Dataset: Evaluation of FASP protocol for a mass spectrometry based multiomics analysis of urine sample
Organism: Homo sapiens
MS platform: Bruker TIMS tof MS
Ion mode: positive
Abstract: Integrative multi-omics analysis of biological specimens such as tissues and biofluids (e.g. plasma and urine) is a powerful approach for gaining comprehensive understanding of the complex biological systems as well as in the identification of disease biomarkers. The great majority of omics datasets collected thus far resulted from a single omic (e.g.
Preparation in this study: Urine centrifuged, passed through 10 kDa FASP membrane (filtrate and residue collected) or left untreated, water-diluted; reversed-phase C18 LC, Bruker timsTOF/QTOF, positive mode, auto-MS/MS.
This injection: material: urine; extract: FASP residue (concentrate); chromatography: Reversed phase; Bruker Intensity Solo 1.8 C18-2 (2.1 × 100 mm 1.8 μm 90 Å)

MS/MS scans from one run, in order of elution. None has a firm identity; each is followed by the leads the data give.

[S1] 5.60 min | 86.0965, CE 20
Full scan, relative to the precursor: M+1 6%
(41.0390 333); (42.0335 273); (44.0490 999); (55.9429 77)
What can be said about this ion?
Ion formula probably C5H12N+. Possibly formed in the source. Estimated probability 0.89.
Annotated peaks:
  41.0390 = C3H5+ loss of C2H7N
  42.0335 = C2H4N+ loss of C3H8
  44.0490 = C2H6N+ loss of C3H6

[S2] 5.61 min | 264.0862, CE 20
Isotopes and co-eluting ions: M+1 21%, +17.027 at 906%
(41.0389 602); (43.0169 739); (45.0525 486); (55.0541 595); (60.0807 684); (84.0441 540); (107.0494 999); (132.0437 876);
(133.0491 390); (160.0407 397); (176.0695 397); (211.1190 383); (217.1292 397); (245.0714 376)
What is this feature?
Mass differences fit C5H8O4 to 132.0437. Fragments with one fitting formula: 84.0441 C4H6NO+, 60.0807 C3H10N+, 55.0541 C4H7+, 41.0389 C3H5+. Often a marker: 84.0441 (glutamate or glutamine fragment); isomers are possible.

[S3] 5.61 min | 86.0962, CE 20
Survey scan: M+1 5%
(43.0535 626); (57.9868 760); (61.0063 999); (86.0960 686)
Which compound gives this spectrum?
The ion is C5H12N+. Possibly formed in the source. Some main peaks are unassigned, so the spectrum may be mixed.

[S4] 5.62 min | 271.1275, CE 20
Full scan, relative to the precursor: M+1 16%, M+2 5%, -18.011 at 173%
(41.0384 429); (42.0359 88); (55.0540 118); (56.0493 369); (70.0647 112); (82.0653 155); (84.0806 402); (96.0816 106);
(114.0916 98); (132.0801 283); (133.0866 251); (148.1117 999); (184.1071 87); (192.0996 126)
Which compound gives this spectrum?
Ion formula probably C12H19N2O5+. Another ion of the same compound would help confirm this. Estimated probability 0.81.
Annotated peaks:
  41.0384 = C3H5+
  55.0540 = C4H7+
  56.0493 = C3H6N+
  70.0647 = C4H8N+
  82.0653 = C5H8N+ loss of C7H11NO5
  84.0806 = C5H10N+ loss of C7H9NO5
  114.0916 = C6H12NO+ loss of C6H7NO4
  132.0801 = C9H10N+ loss of C3H9NO5
  148.1117 = C10H14N+ loss of C2H5NO5

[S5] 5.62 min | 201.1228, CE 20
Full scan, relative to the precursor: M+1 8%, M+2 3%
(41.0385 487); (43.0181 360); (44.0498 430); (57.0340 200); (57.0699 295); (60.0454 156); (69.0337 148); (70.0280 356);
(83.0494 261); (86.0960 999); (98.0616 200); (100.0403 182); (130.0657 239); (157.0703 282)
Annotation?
Ion formula probably C9H17N2O3+. Possibly formed in the source. Estimated probability 0.68.
Annotated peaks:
  41.0385 = C3H5+ loss of C6H12N2O3
  43.0181 = C2H3O+ loss of C7H14N2O2
  44.0498 = C2H6N+ loss of C7H11NO3
  57.0340 = C3H5O+ loss of C6H12N2O2
  57.0699 = C4H9+ loss of C5H8N2O3
  69.0337 = C4H5O+ loss of C5H12N2O2
  70.0280 = C3H4NO+ loss of C6H13NO2
  83.0494 = C5H7O+ loss of C4H10N2O2
  86.0960 = C5H12N+ loss of C4H5NO3

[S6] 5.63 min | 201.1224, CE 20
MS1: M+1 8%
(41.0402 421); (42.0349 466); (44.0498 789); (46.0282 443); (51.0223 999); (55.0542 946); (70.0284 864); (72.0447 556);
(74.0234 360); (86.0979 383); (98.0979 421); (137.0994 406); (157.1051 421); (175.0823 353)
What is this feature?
Ion formula probably C9H17N2O3+. Possibly formed in the source. Estimated probability 0.81.
Annotated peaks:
  44.0498 = C2H6N+ loss of C7H11NO3
  46.0282 = CH4NO+ loss of C8H13NO2
  51.0223 = C4H3+ loss of C5H14N2O3
  55.0542 = C4H7+ loss of C5H10N2O3
  70.0284 = C3H4NO+ loss of C6H13NO2
  72.0447 = C3H6NO+ loss of C6H11NO2
  74.0234 = C2H4NO2+ loss of C7H13NO

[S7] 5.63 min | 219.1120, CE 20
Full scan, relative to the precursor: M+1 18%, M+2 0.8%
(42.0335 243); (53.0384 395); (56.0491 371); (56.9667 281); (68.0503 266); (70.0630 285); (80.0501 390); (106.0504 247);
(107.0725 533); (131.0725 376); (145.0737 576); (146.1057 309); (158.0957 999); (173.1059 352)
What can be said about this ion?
Ion formula probably C12H15N2O2+.

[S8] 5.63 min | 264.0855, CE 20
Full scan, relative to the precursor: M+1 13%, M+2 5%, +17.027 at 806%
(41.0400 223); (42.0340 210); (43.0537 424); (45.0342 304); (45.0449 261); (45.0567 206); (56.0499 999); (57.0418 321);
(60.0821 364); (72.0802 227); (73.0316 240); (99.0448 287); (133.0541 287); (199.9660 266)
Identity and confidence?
Ion formula probably C13H14NO5+.

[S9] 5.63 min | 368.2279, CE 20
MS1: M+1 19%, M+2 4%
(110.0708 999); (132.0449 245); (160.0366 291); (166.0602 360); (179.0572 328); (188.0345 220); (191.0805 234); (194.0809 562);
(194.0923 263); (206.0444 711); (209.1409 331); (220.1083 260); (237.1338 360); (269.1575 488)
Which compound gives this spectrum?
Ion formula probably C17H30N5O4+. This spectrum alone may not be enough to confirm it. Estimated probability 0.63.
Annotated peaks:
  110.0708 = C5H8N3+
  160.0366 = C7H4N4O+•
  166.0602 = C7H8N3O2+
  179.0572 = C9H9NO3+•
  191.0805 = C10H11N2O2+ loss of C7H19N3O2
  194.0809 = C10H12NO3+ loss of C7H18N4O
  194.0923 = C9H12N3O2+ loss of C8H18N2O2
  209.1409 = C12H19NO2+•
  220.1083 = C13H16O3+•
  237.1338 = C11H17N4O2+ loss of C6H13NO2

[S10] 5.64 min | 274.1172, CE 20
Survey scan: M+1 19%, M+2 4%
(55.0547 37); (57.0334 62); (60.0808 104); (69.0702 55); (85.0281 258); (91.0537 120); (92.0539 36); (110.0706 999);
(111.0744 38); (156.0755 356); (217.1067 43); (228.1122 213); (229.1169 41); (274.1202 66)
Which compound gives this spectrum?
[M+H]+ of C14H15N3O3; a weak lead is O=C(Cc1ccccc1)NC(Cc1cnc[nH]1)C(=O)O or something close to it. Class: Carboxylic acids and derivatives. Estimated probability 0.60.
Annotated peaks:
  57.0334 = C3H5O+
  60.0808 = C3H10N+
  69.0702 = C5H9+
  85.0281 = C4H5O2+ loss of C10H11N3O
  91.0537 = C7H7+ loss of C7H9N3O3
  110.0706 = C5H8N3+ loss of C9H8O3
  156.0755 = C6H10N3O2+ loss of C8H6O
  228.1122 = C13H14N3O+ loss of CH2O2
  274.1202 = precursor
Ranked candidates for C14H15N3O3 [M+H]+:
  O=C(Cc1ccccc1)NC(Cc1cnc[nH]1)C(=O)O 0.50
  something else 0.50

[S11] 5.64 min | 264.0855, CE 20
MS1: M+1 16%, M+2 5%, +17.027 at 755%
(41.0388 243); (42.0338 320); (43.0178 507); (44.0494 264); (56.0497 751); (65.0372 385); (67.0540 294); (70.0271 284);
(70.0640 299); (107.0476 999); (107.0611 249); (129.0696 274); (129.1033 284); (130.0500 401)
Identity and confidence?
Ion formula probably C13H14NO5+.

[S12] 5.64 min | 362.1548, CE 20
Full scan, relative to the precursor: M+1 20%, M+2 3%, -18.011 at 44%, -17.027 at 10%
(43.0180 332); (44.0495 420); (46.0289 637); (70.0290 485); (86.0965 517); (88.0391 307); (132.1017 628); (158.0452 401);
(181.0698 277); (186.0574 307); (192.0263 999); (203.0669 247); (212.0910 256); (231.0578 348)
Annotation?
Ion formula probably C14H24N3O8+. This scan alone may not settle the call. Estimated probability 0.77.
Annotated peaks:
  43.0180 = C2H3O+
  44.0495 = C2H6N+
  46.0289 = CH4NO+
  70.0290 = C3H4NO+
  86.0965 = C5H12N+
  88.0391 = C3H6NO2+
  132.1017 = C6H14NO2+
  181.0698 = C6H13O6+ loss of C8H11N3O2
  212.0910 = C10H14NO4+ loss of C4H10N2O4
Ranked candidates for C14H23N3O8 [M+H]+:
  Asp-Asp-Leu, CC(C)CC(NC(=O)C(CC(=O)O)NC(=O)C(N)CC(=O)O)C(=O)O 0.13
  Asp-Asp-Ile, CCC(C)C(NC(=O)C(CC(=O)O)NC(=O)C(N)CC(=O)O)C(=O)O 0.12
  something else 0.75

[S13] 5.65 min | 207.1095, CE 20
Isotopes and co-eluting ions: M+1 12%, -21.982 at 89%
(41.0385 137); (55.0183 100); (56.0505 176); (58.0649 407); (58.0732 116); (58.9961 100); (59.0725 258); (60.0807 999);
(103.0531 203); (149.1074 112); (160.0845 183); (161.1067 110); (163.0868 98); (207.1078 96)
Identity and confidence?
[M+Na]+ of C9H16N2O2; best candidate, uncertain: N-[3-(2-oxopyrrolidin-1-yl)propyl]acetamide, CC(=O)NCCCN1CCCC1=O. Another ion of the same compound would help confirm this. Estimated probability 0.58.
Annotated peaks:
  41.0385 = C3H5+ loss of C6H11N2NaO2
  55.0183 = C3H3O+ loss of C6H13N2NaO
  58.0649 = C3H8N+ loss of C6H8NNaO2
  60.0807 = C3H10N+ loss of C6H6NNaO2
  103.0531 = C8H7+ loss of CH9N2NaO2
  149.1074 = C9H13N2+ loss of H3NaO2
  207.1078 = precursor

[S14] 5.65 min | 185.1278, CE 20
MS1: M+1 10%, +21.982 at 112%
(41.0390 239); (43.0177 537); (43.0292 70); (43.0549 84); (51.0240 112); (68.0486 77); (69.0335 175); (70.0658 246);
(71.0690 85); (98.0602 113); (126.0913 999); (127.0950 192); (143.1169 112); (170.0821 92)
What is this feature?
[M+H]+ of C9H16N2O2; best candidate, uncertain: N-[3-(2-oxopyrrolidin-1-yl)propyl]acetamide, CC(=O)NCCCN1CCCC1=O. Class: Pyrrolidines. Estimated probability 0.62.
Annotated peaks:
  41.0390 = C3H5+ loss of C6H12N2O2
  43.0177 = C2H3O+ loss of C7H14N2O
  43.0549 = C3H7+ loss of C6H10N2O2
  68.0486 = C4H6N+ loss of C5H11NO2
  69.0335 = C4H5O+ loss of C5H12N2O
  70.0658 = C4H8N+ loss of C5H9NO2
  98.0602 = C5H8NO+ loss of C4H9NO
  126.0913 = C7H12NO+ loss of C2H5NO
  143.1169 = C7H15N2O+ loss of C2H2O
Ranked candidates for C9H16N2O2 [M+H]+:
  N-[3-(2-oxopyrrolidin-1-yl)propyl]acetamide, CC(=O)NCCCN1CCCC1=O 0.62
  1-[3-(ethenoxyamino)propyl]pyrrolidin-2-one, C=CONCCCN1CCCC1=O 0.03
  something else 0.35

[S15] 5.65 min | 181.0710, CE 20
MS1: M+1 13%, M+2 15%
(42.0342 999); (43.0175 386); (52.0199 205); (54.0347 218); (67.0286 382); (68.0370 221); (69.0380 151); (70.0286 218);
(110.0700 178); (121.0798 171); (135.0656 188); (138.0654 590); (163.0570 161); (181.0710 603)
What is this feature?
[M+H]+ of C7H8N4O2; a weak lead is Theobromine, Cn1cnc2c1c(=O)[nH]c(=O)n2C or something close to it. Class: Imidazopyrimidines. Estimated probability 0.61.
Annotated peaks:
  42.0342 = C2H4N+ loss of C5H5N3O2
  43.0175 = C2H3O+ loss of C5H6N4O
  67.0286 = C3H3N2+ loss of C4H6N2O2
  70.0286 = C3H4NO+ loss of C4H5N3O
  110.0700 = C5H8N3+ loss of C2HNO2
  135.0656 = C6H7N4+ loss of CH2O2
  138.0654 = C6H8N3O+ loss of HNCO
  181.0710 = precursor
Ranked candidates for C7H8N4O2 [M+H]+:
  Theobromine, Cn1cnc2c1c(=O)[nH]c(=O)n2C 0.46
  Paraxanthine, Cn1c(O)nc2ncn(C)c2c1=O 0.07
  something else 0.47

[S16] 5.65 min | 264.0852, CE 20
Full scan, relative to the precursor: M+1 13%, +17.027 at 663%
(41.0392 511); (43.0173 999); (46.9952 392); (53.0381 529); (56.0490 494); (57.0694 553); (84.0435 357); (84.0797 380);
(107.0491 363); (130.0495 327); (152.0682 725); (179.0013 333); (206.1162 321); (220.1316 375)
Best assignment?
Ion formula probably C13H14NO5+.

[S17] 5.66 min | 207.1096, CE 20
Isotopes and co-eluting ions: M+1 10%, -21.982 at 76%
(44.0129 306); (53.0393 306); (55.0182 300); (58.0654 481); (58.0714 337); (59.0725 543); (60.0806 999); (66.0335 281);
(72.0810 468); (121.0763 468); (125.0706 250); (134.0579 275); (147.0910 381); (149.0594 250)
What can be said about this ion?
[M+Na]+ of C9H16N2O2; best candidate, uncertain: N-[3-(2-oxopyrrolidin-1-yl)propyl]acetamide, CC(=O)NCCCN1CCCC1=O. Another ion of the same compound would help confirm this. Estimated probability 0.58.
Annotated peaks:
  44.0129 = CH2NO+ loss of C8H14NNaO
  53.0393 = C4H5+ loss of C5H11N2NaO2
  55.0182 = C3H3O+ loss of C6H13N2NaO
  58.0654 = C3H8N+ loss of C6H8NNaO2
  60.0806 = C3H10N+ loss of C6H6NNaO2
  66.0335 = C4H4N+ loss of C5H12NNaO2
  72.0810 = C4H10N+ loss of C5H6NNaO2
  121.0763 = C7H9N2+ loss of C2H7NaO2
  125.0706 = C6H9N2O+ loss of C3H7NaO
  134.0579 = C6H9NNaO+ loss of C3H7NO
  147.0910 = C9H11N2+ loss of H5NaO2

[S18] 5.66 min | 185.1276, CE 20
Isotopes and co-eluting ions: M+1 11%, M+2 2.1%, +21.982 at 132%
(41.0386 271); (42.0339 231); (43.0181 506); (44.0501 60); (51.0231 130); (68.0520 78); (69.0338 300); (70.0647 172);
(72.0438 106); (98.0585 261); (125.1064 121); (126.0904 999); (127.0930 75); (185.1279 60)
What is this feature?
[M+H]+ of C9H16N2O2; best candidate, uncertain: N-[3-(2-oxopyrrolidin-1-yl)propyl]acetamide, CC(=O)NCCCN1CCCC1=O. Class: Pyrrolidines. Estimated probability 0.62.
Annotated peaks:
  41.0386 = C3H5+ loss of C6H12N2O2
  42.0339 = C2H4N+ loss of C7H13NO2
  43.0181 = C2H3O+ loss of C7H14N2O
  44.0501 = C2H6N+ loss of C7H11NO2
  51.0231 = C4H3+ loss of C5H14N2O2
  69.0338 = C4H5O+ loss of C5H12N2O
  70.0647 = C4H8N+ loss of C5H9NO2
  72.0438 = C3H6NO+ loss of C6H11NO
  125.1064 = C7H13N2+ loss of C2H4O2
  126.0904 = C7H12NO+ loss of C2H5NO
  185.1279 = precursor
Ranked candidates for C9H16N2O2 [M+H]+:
  N-[3-(2-oxopyrrolidin-1-yl)propyl]acetamide, CC(=O)NCCCN1CCCC1=O 0.62
  1-[3-(ethenoxyamino)propyl]pyrrolidin-2-one, C=CONCCCN1CCCC1=O 0.03
  something else 0.35

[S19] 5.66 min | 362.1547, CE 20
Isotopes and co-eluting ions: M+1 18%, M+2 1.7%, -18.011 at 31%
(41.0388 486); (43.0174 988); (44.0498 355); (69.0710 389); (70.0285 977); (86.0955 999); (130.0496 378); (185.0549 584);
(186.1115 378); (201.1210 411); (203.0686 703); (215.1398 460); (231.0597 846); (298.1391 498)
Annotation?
Ion formula probably C14H24N3O8+. Estimated probability 0.50.
Annotated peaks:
  41.0388 = C3H5+
  43.0174 = C2H3O+
  44.0498 = C2H6N+
  70.0285 = C3H4NO+
  86.0955 = C5H12N+
  130.0496 = C5H8NO3+
  185.0549 = C7H9N2O4+ loss of C7H15NO4
  186.1115 = C9H16NO3+ loss of C5H8N2O5
  203.0686 = C12H11O3+ loss of C2H13N3O5
  231.0597 = C8H11N2O6+ loss of C6H13NO2
  298.1391 = C13H20N3O5+ loss of CH2O2 + H2O
Ranked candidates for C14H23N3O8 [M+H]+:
  Asp-Asp-Ile, CCC(C)C(NC(=O)C(CC(=O)O)NC(=O)C(N)CC(=O)O)C(=O)O 0.20
  Asp-Asp-Leu, CC(C)CC(NC(=O)C(CC(=O)O)NC(=O)C(N)CC(=O)O)C(=O)O 0.10
  something else 0.70

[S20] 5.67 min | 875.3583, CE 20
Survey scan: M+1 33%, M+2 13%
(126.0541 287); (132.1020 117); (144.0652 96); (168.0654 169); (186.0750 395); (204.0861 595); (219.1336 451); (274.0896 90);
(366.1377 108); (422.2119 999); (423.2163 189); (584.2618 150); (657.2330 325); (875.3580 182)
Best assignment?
Ion formula probably C34H59N4O22+. Estimated probability 0.58.
Annotated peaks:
  126.0541 = C6H8NO2+
  132.1020 = C6H14NO2+
  144.0652 = C6H10NO3+
  168.0654 = C8H10NO3+
  186.0750 = C8H12NO4+
  204.0861 = C8H14NO5+
  219.1336 = C9H19N2O4+
  366.1377 = C14H24NO10+
  422.2119 = C17H32N3O9+
  657.2330 = C25H41N2O18+
  875.3580 = precursor

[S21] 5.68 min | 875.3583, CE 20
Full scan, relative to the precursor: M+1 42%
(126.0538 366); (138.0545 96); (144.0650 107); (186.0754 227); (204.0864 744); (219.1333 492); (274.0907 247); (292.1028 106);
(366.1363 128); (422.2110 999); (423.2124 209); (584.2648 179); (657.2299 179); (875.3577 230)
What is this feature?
Ion formula probably C34H59N4O22+. Estimated probability 0.68.
Annotated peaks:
  126.0538 = C6H8NO2+
  138.0545 = C7H8NO2+
  144.0650 = C6H10NO3+
  186.0754 = C8H12NO4+
  204.0864 = C8H14NO5+
  219.1333 = C9H19N2O4+
  274.0907 = C11H16NO7+
  584.2648 = C23H42N3O14+
  875.3577 = precursor

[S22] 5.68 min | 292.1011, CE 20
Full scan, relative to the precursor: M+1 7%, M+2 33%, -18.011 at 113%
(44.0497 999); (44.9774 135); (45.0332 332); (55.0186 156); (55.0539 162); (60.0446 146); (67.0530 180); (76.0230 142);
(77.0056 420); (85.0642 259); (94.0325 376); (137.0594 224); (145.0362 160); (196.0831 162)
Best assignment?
C11H18NO8+; most likely C11H17NO8 as [M+H]+. No structure assigned. Another ion of the same compound would help confirm this. Estimated probability 0.74.
Annotated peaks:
  44.0497 = C2H6N+
  45.0332 = C2H5O+
  55.0186 = C3H3O+
  55.0539 = C4H7+
  60.0446 = C2H6NO+
  67.0530 = C5H7+
  85.0642 = C5H9O+
  137.0594 = C8H9O2+ loss of C3H9NO6

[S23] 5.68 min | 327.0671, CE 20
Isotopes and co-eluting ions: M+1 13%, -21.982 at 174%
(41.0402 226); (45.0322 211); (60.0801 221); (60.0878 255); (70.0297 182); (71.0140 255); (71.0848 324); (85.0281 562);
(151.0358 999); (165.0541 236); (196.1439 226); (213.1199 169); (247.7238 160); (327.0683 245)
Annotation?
Mass differences fit C6H8O6 to 151.0358. Fragments with one fitting formula: 85.0281 C4H5O2+, 71.0848 C5H11+, 60.0801 C3H10N+. Often a marker: 85.0281 (the acylcarnitine marker); isomers are possible.

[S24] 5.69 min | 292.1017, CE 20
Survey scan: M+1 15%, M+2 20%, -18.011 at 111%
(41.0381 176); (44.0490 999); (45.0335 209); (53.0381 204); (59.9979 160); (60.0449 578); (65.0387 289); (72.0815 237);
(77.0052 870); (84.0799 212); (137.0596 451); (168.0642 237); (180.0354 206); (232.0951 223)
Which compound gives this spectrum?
Ion formula probably C11H18NO8+. Another ion of the same compound would help confirm this. Estimated probability 0.75.
Annotated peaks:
  41.0381 = C3H5+
  44.0490 = C2H6N+
  45.0335 = C2H5O+
  53.0381 = C4H5+
  60.0449 = C2H6NO+
  65.0387 = C5H5+
  72.0815 = C4H10N+
  84.0799 = C5H10N+
  137.0596 = C8H9O2+ loss of C3H9NO6
  168.0642 = C8H10NO3+ loss of C3H8O5

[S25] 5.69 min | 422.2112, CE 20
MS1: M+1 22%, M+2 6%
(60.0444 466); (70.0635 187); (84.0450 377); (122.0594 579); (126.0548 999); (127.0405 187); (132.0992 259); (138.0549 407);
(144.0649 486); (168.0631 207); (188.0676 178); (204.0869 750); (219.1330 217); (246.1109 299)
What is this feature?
Ion formula probably C17H32N3O9+. Estimated probability 0.57.
Annotated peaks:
  60.0444 = C2H6NO+
  84.0450 = C4H6NO+
  122.0594 = C7H8NO+
  126.0548 = C6H8NO2+
  127.0405 = C9H5N+•
  138.0549 = C7H8NO2+
  144.0649 = C6H10NO3+
  219.1330 = C9H19N2O4+
  246.1109 = C14H16NO3+ loss of C3H16N2O6

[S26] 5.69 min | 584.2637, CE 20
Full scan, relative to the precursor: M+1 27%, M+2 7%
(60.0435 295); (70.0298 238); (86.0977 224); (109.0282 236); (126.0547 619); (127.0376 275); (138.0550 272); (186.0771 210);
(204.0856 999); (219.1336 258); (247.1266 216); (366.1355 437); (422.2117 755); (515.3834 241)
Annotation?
Mass differences fit C6H10O5 to 422.2117. Fragments with one fitting formula: 138.0550 C7H8NO2+, 126.0547 C6H8NO2+, 109.0282 C6H5O2+.

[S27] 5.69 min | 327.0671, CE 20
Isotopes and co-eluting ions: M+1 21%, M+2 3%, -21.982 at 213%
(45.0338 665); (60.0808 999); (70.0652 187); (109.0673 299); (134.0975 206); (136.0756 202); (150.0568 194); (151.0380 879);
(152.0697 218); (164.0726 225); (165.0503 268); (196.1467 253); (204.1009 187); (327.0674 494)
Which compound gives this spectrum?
Fragments with one fitting formula: 70.0652 C4H8N+, 60.0808 C3H10N+, 45.0338 C2H5O+. Often a marker: 70.0652 (proline immonium); isomers are possible.

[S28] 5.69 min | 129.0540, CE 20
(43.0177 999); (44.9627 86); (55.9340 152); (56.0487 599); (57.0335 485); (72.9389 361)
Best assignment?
Ion formula probably C6H9O3+. Estimated probability 0.80.
Annotated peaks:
  43.0177 = C2H3O+ loss of C4H6O2
  57.0335 = C3H5O+ loss of C3H4O2

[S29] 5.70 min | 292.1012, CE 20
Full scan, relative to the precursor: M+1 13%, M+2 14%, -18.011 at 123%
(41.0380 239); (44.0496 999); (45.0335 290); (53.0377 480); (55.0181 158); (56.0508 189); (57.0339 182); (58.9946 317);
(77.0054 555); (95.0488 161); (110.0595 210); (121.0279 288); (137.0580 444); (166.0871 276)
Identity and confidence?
Ion formula probably C11H18NO8+. Another ion of the same compound would help confirm this.
